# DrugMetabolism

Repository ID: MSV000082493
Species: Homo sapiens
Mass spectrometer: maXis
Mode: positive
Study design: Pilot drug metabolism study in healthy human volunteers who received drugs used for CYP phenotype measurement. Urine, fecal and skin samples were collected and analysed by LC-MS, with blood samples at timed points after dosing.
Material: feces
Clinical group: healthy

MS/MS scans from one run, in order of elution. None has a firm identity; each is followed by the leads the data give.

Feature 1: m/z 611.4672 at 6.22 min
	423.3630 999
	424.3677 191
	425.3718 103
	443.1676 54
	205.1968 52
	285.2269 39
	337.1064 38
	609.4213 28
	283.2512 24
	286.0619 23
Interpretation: Likely formula C39H62O5 ([M+H]+, ion C39H63O5+). Likely class: Prenol lipids. A better scan would help confirm this. (p = 0.81).
Assigned peaks: 425.3718: C30H49O+ | 423.3630: C30H47O+

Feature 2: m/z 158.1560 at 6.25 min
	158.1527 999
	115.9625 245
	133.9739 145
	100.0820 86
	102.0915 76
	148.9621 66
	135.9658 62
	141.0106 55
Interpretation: Ion formula probably C9H20NO+.

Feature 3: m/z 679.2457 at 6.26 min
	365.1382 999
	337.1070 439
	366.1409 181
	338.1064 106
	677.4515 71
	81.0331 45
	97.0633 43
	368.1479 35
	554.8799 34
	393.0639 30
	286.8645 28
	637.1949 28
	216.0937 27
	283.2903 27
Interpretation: Formula candidates: C29H43O18+ (73% of fragment height). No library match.
